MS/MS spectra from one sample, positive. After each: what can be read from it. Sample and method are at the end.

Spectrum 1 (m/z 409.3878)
mz 95.0859 intens 12 C7H11+; mz 109.1016 intens 19 C8H13+; mz 123.1170 intens 12; mz 135.1171 intens 11 C10H15+; mz 149.1324 intens 29
mz 163.1483 intens 10 C12H19+; mz 177.1636 intens 12 C13H21+; mz 191.1799 intens 54 C14H23+; mz 203.1799 intens 24 C15H23+; mz 205.1956 intens 44 C15H25+
mz 217.1954 intens 20 C16H25+; mz 219.2110 intens 13 C16H27+; mz 231.2110 intens 9 C17H27+; mz 409.3831 intens 100 C30H49+ (precursor)
ID: Tentative composition C30H49+. A better scan would help confirm this. RT = 1149 s

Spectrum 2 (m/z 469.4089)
mz 109.1016 intens 25 C8H13+; mz 123.1180 intens 17; mz 163.1475 intens 19 C12H19+; mz 191.1796 intens 100 C14H23+; mz 192.1816 intens 16
mz 203.1805 intens 18 C15H23+; mz 205.1942 intens 28 C15H25+; mz 217.1979 intens 11; mz 219.2107 intens 72 C16H27+; mz 220.2141 intens 18
mz 409.3822 intens 45 C30H49+; mz 410.3883 intens 15; mz 433.2968 intens 19; mz 469.4026 intens 44 C32H53O2+ (precursor)
ID: Ion formula C32H53O2+; adduct and structure open. Likely class: Prenol lipids. A better scan would help confirm this. RT = 1150 s.
Ranked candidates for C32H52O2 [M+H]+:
  beta-amyrin acetate, CC(=O)OC1CCC2(C)C(CCC3(C)C2CC=C2C4CC(C)(C)CCC4(C)CCC23C)C1(C)C, p=0.06
  CC(=O)OC1CCC2(C)C(CCC3(C)C2CC=C2C4C(C)C(C)CCC4(C)CCC23C)C1(C)C, p=0.05
  none of these, p=0.89

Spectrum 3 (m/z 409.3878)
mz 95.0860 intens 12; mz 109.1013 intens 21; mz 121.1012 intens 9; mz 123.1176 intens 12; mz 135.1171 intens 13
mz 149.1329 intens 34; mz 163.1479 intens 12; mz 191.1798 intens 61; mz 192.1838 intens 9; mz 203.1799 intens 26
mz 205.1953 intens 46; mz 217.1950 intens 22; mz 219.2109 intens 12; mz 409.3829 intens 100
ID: Possibly a dimer of the ion at 205.1953. RT = 1151 s

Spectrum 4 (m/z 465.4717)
mz 95.0864 intens 25 C7H11+; mz 97.1012 intens 14 C7H13+; mz 99.0780 intens 14; mz 109.1001 intens 15 C8H13+; mz 149.1363 intens 21
mz 169.1588 intens 100 C11H21O+; mz 170.1637 intens 19; mz 175.1128 intens 15; mz 197.1906 intens 18 C13H25O+; mz 239.2359 intens 82 C16H31O+
mz 240.2397 intens 13; mz 433.2984 intens 40; mz 447.4507 intens 14; mz 465.4656 intens 73 C31H61O2+ (precursor)
ID: Tentative composition C31H61O2+. A better scan would help confirm this. RT = 1152 s

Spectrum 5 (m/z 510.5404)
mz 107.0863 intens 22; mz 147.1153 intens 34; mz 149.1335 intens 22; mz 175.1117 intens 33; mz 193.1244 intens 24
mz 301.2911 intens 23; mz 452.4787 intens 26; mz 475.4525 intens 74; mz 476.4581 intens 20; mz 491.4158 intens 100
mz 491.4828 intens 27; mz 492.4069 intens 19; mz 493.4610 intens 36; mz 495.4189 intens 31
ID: Small ions: 107.0863 C8H11+. RT = 1154 s

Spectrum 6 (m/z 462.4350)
mz 81.0697 intens 9 C6H9+; mz 95.0856 intens 9 C7H11+; mz 97.1022 intens 6 C7H13+; mz 109.1008 intens 10 C8H13+; mz 111.1165 intens 7 C8H15+
mz 123.1178 intens 17; mz 133.1011 intens 8 C10H13+; mz 151.1116 intens 76 C10H15O+; mz 152.1144 intens 10; mz 169.1223 intens 100 C10H17O2+
mz 170.1250 intens 10; mz 193.1233 intens 6 C12H17O2+; mz 277.2872 intens 11 C20H37+; mz 445.4027 intens 18 C30H53O2+
ID: C30H56NO2+; most likely C30H52O2 as [M+NH4]+. No structure assigned. RT = 1156 s

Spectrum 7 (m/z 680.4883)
mz 409.3833 intens 4; mz 495.2675 intens 2; mz 551.3293 intens 7 C34H48O4P+; mz 552.3322 intens 2; mz 607.3922 intens 23 C38H56O4P+
mz 608.3950 intens 10; mz 609.3962 intens 2; mz 663.4570 intens 100 C42H64O4P+; mz 664.4594 intens 50; mz 665.4606 intens 9
ID: [M+NH4]+ of C42H63O4P; best candidate, uncertain: Tris(2,4-di-tert-butylphenyl)phosphate, CC(C)(C)c1ccc(OP(=O)(Oc2ccc(C(C)(C)C)cc2C(C)(C)C)Oc2ccc(C(C)(C)C)cc2C(C)(C)C)c(C(C)(C)C)c1. RT = 1157 s.
Ranked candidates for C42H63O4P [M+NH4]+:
  Tris(2,4-di-tert-butylphenyl)phosphate, CC(C)(C)c1ccc(OP(=O)(Oc2ccc(C(C)(C)C)cc2C(C)(C)C)Oc2ccc(C(C)(C)C)cc2C(C)(C)C)c(C(C)(C)C)c1, p=0.67
  none of these, p=0.33

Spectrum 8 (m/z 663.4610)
mz 107.0501 intens 3; mz 177.1268 intens 4 C12H17O+; mz 191.1805 intens 5 C14H23+ (*c1ccc(C(C)(C)C)cc1C(C)(C)C); mz 409.3814 intens 3; mz 439.2061 intens 3
mz 495.2666 intens 21 C30H40O4P+; mz 496.2710 intens 6; mz 551.3300 intens 47 C34H48O4P+; mz 552.3328 intens 17; mz 553.3327 intens 3
mz 607.3920 intens 89 C38H56O4P+; mz 608.3954 intens 36; mz 609.3994 intens 7; mz 663.4554 intens 100 C42H64O4P+ (precursor)
ID: [M+H]+ of C42H63O4P, probably Tris(2,4-di-tert-butylphenyl)phosphate, CC(C)(C)c1ccc(OP(=O)(Oc2ccc(C(C)(C)C)cc2C(C)(C)C)Oc2ccc(C(C)(C)C)cc2C(C)(C)C)c(C(C)(C)C)c1. Likely class: Organic phosphoric acids and derivatives. RT = 1159 s.
Ranked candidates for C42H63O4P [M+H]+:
  Tris(2,4-di-tert-butylphenyl)phosphate, CC(C)(C)c1ccc(OP(=O)(Oc2ccc(C(C)(C)C)cc2C(C)(C)C)Oc2ccc(C(C)(C)C)cc2C(C)(C)C)c(C(C)(C)C)c1, p=0.88
  none of these, p=0.12

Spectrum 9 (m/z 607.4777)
mz 81.0707 intens 10 C6H9+; mz 91.0546 intens 8 C7H7+; mz 105.0700 intens 14 C8H9+; mz 107.0492 intens 19 C7H7O+; mz 109.0658 intens 10 C7H9O+
mz 119.0861 intens 7 C9H11+; mz 133.0653 intens 76 C9H9O+; mz 133.1020 intens 4; mz 134.0679 intens 7; mz 147.1170 intens 38
mz 148.1199 intens 4; mz 157.1016 intens 3; mz 175.1123 intens 100 C12H15O+; mz 176.1146 intens 13
ID: Tentative composition C40H63O4+. A better scan would help confirm this. RT = 1160 s

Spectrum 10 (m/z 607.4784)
mz 81.0710 intens 8 C6H9+; mz 91.0547 intens 6 C7H7+; mz 105.0704 intens 15 C8H9+; mz 107.0493 intens 18 C7H7O+; mz 109.0650 intens 10 C7H9O+
mz 119.0856 intens 7 C9H11+; mz 133.0653 intens 66 C9H9O+; mz 133.1003 intens 4; mz 134.0688 intens 8; mz 147.1172 intens 41
mz 148.1204 intens 6; mz 157.1022 intens 3; mz 175.1122 intens 100 C12H15O+; mz 176.1152 intens 14
ID: Tentative composition C40H63O4+. A better scan would help confirm this. RT = 1160 s

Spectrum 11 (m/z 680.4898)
mz 409.3828 intens 4; mz 495.2653 intens 4; mz 551.3289 intens 10 C34H48O4P+; mz 552.3331 intens 4; mz 607.3925 intens 28 C38H56O4P+
mz 608.3949 intens 11; mz 609.3968 intens 2; mz 663.4568 intens 100 C42H64O4P+; mz 664.4593 intens 48; mz 665.4609 intens 8
ID: [M+NH4]+ of C42H63O4P; best candidate, uncertain: Tris(2,4-di-tert-butylphenyl)phosphate, CC(C)(C)c1ccc(OP(=O)(Oc2ccc(C(C)(C)C)cc2C(C)(C)C)Oc2ccc(C(C)(C)C)cc2C(C)(C)C)c(C(C)(C)C)c1. RT = 1162 s.
Ranked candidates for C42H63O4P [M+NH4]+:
  Tris(2,4-di-tert-butylphenyl)phosphate, CC(C)(C)c1ccc(OP(=O)(Oc2ccc(C(C)(C)C)cc2C(C)(C)C)Oc2ccc(C(C)(C)C)cc2C(C)(C)C)c(C(C)(C)C)c1, p=0.67
  none of these, p=0.33

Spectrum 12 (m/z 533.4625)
mz 79.0552 intens 1; mz 83.0871 intens 4; mz 107.0496 intens 19 C7H7O+; mz 121.0645 intens 1; mz 149.0972 intens 1
mz 149.1319 intens 2; mz 177.1275 intens 100 C12H17O+; mz 178.1313 intens 16; mz 195.1409 intens 1; mz 501.5033 intens 1
mz 533.4558 intens 2 C34H61O4+ (precursor)
ID: Tentative composition C34H61O4+. A better scan would help confirm this. RT = 1162 s

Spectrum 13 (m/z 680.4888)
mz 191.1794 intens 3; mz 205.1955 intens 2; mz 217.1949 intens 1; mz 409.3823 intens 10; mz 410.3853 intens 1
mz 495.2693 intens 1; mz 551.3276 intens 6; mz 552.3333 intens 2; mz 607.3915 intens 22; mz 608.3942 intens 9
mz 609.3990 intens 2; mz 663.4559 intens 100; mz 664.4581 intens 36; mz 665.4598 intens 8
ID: Ranked ion formulas (unconfirmed): C42H66NO6+ (score 0.10, explains 97%). RT = 1163 s

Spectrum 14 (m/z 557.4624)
mz 79.0552 intens 7 C6H7+; mz 81.0350 intens 4; mz 83.0498 intens 4; mz 93.0701 intens 13 C7H9+; mz 95.0494 intens 6 C6H7O+
mz 107.0860 intens 6 C8H11+; mz 121.1009 intens 18; mz 149.0966 intens 31 C10H13O+; mz 150.0987 intens 4; mz 151.1123 intens 100 C10H15O+
mz 152.1155 intens 12; mz 169.1221 intens 7 C10H17O2+; mz 555.4388 intens 4; mz 557.4575 intens 12 C36H61O4+ (precursor)
ID: Tentative composition C36H61O4+. A better scan would help confirm this. RT = 1164 s

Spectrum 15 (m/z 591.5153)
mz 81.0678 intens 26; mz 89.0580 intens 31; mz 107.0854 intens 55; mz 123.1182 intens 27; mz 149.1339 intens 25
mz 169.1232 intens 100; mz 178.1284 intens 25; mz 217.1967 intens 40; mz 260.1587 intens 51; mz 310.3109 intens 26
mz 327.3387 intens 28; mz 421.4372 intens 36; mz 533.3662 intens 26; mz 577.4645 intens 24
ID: Small ions: 89.0580 C4H9O2+. Commonly read as 89.0580 (polyethylene glycol unit), though other structures fit. RT = 1164 s

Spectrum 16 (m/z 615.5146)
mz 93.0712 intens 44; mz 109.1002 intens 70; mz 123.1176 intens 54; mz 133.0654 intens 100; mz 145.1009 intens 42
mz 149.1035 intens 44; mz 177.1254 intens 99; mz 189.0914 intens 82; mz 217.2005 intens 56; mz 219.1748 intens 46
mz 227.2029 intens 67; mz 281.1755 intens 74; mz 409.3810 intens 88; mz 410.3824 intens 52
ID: Tentative composition C39H68NO4+. What was isolated is the M+1 isotope of that ion. RT = 1165 s

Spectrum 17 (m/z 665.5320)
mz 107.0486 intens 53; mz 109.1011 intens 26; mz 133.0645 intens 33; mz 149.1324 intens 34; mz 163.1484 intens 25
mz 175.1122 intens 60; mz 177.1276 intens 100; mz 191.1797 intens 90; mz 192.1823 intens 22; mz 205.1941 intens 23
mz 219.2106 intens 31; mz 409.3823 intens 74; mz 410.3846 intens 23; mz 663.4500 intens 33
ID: Ranked ion formulas (unconfirmed): C47H69O2+ (score 0.23, explains 83%). RT = 1166 s

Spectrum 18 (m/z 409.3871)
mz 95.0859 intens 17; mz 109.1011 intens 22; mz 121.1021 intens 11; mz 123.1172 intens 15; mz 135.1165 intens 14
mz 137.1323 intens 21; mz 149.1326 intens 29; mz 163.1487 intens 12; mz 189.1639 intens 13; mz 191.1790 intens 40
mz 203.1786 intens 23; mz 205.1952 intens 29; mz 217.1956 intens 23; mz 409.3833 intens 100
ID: Possibly a dimer of the ion at 205.1952. Small ions: 163.1487 C12H19+. Ranked ion formulas (unconfirmed): C30H49+ (score 0.34, explains 97%). RT = 1167 s

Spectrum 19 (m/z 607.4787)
mz 81.0708 intens 8 C6H9+; mz 91.0547 intens 5 C7H7+; mz 105.0703 intens 13 C8H9+; mz 107.0497 intens 21 C7H7O+; mz 109.0651 intens 7 C7H9O+
mz 119.0855 intens 6 C9H11+; mz 133.0655 intens 77 C9H9O+; mz 133.0993 intens 3; mz 134.0683 intens 8; mz 147.0808 intens 4
mz 147.1171 intens 35; mz 148.1200 intens 5; mz 175.1127 intens 100 C12H15O+; mz 176.1154 intens 14
ID: Tentative composition C40H63O4+. A better scan would help confirm this. RT = 1168 s

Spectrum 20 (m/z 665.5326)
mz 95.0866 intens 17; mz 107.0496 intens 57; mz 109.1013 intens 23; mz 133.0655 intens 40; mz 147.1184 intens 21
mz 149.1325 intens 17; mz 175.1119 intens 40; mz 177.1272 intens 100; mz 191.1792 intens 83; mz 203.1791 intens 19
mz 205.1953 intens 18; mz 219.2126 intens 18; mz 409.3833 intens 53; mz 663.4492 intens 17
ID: Small ions: 95.0866 C7H11+. Ranked ion formulas (unconfirmed): C47H69O2+ (score 0.21, explains 89%). RT = 1168 s

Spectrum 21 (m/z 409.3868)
mz 95.0863 intens 13 C7H11+; mz 109.1008 intens 25 C8H13+; mz 121.1008 intens 15; mz 123.1177 intens 16; mz 135.1174 intens 16 C10H15+
mz 137.1325 intens 21 C10H17+; mz 149.1326 intens 27; mz 163.1484 intens 18 C12H19+; mz 191.1793 intens 45 C14H23+; mz 203.1794 intens 23 C15H23+
mz 205.1954 intens 30 C15H25+; mz 217.1938 intens 20 C16H25+; mz 219.2116 intens 16 C16H27+; mz 409.3819 intens 100 C30H49+ (precursor)
ID: Ion formula C30H49+; adduct and structure open. A better scan would help confirm this. RT = 1168 s

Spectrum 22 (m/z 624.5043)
mz 81.0700 intens 6 C6H9+; mz 91.0546 intens 3; mz 105.0695 intens 10 C8H9+; mz 107.0490 intens 15 C7H7O+; mz 109.0647 intens 7 C7H9O+
mz 119.0860 intens 4 C9H11+; mz 133.0652 intens 53 C9H9O+; mz 133.1003 intens 3; mz 134.0685 intens 5; mz 147.1166 intens 28
mz 148.1202 intens 3; mz 175.1121 intens 100 C12H15O+; mz 176.1146 intens 12; mz 177.1262 intens 3
ID: Tentative composition C40H66NO4+. RT = 1169 s

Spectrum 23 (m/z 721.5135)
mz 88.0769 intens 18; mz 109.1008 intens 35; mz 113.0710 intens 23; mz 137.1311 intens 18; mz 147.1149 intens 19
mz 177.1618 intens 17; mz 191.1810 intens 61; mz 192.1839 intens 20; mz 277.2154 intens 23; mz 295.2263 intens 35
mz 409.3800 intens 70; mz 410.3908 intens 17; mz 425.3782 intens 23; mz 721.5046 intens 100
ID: Small ions: 88.0769 C4H10NO+. RT = 1170 s

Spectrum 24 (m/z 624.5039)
mz 79.0564 intens 3; mz 81.0711 intens 5 C6H9+; mz 93.0704 intens 3; mz 105.0702 intens 8 C8H9+; mz 107.0493 intens 13 C7H7O+
mz 109.0648 intens 4 C7H9O+; mz 119.0859 intens 5 C9H11+; mz 133.0648 intens 54 C9H9O+; mz 133.1011 intens 4; mz 134.0671 intens 4
mz 147.1165 intens 24; mz 175.1119 intens 100 C12H15O+; mz 176.1149 intens 13; mz 177.1265 intens 4 C12H17O+
ID: Tentative composition C40H66NO4+. RT = 1170 s

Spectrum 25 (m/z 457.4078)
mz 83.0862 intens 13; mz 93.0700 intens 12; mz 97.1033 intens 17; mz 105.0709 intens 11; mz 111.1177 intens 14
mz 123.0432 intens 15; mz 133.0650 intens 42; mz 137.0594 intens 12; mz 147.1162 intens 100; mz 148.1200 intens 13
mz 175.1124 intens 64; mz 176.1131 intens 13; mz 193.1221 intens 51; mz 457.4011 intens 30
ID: Small ions: 111.1177 C8H15+, 83.0862 C6H11+. Ranked ion formulas (unconfirmed): C28H57O2S+ (score 0.49, explains 84%); C31H53O2+ (score 0.19, explains 84%). RT = 1171 s

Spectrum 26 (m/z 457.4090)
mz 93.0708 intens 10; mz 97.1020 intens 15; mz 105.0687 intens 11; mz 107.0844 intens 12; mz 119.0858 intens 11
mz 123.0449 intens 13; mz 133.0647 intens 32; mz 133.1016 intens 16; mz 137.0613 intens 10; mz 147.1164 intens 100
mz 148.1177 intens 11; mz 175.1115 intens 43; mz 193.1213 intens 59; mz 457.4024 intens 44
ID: Small ions: 97.1020 C7H13+, 93.0708 C7H9+. Ranked ion formulas (unconfirmed): C31H53O2+ (score 0.17, explains 82%); C25H53N4O3+ (score 0.16, explains 89%). RT = 1171 s

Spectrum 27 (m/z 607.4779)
mz 81.0707 intens 10 C6H9+; mz 91.0547 intens 6 C7H7+; mz 105.0701 intens 14 C8H9+; mz 107.0493 intens 31 C7H7O+; mz 109.0652 intens 5 C7H9O+
mz 119.0860 intens 5 C9H11+; mz 121.0641 intens 5 C8H9O+; mz 133.0652 intens 98 C9H9O+; mz 133.1000 intens 5 C10H13+; mz 134.0681 intens 12
mz 147.0808 intens 4; mz 147.1167 intens 28; mz 175.1119 intens 100 C12H15O+; mz 176.1154 intens 14
ID: Tentative composition C40H63O4+. A better scan would help confirm this. RT = 1172 s

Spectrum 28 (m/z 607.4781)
mz 81.0705 intens 11 C6H9+; mz 91.0545 intens 6 C7H7+; mz 105.0701 intens 14 C8H9+; mz 107.0494 intens 28 C7H7O+; mz 109.0647 intens 5 C7H9O+
mz 119.0853 intens 8 C9H11+; mz 121.0645 intens 5 C8H9O+; mz 133.0652 intens 98 C9H9O+; mz 133.1004 intens 5 C10H13+; mz 134.0683 intens 11
mz 147.0801 intens 5 C10H11O+; mz 147.1168 intens 31; mz 175.1120 intens 100 C12H15O+; mz 176.1152 intens 14
ID: Tentative composition C40H63O4+. A better scan would help confirm this. RT = 1174 s

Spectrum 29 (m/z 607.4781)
mz 81.0707 intens 11 C6H9+; mz 91.0550 intens 6 C7H7+; mz 105.0701 intens 13 C8H9+; mz 107.0492 intens 28 C7H7O+; mz 109.0649 intens 5 C7H9O+
mz 119.0854 intens 6 C9H11+; mz 121.0651 intens 5 C8H9O+; mz 133.0655 intens 95 C9H9O+; mz 133.1003 intens 4 C10H13+; mz 134.0683 intens 10
mz 147.0805 intens 5 C10H11O+; mz 147.1169 intens 31; mz 175.1121 intens 100 C12H15O+; mz 176.1150 intens 12
ID: Tentative composition C40H63O4+. A better scan would help confirm this. RT = 1175 s

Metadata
Species: Euphorbia hyssopifolia
Mass spectrometer: Maxis II q-TOF
Preparation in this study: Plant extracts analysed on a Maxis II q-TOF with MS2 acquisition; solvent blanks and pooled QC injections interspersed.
Material: stem
Dataset: Various plant parts
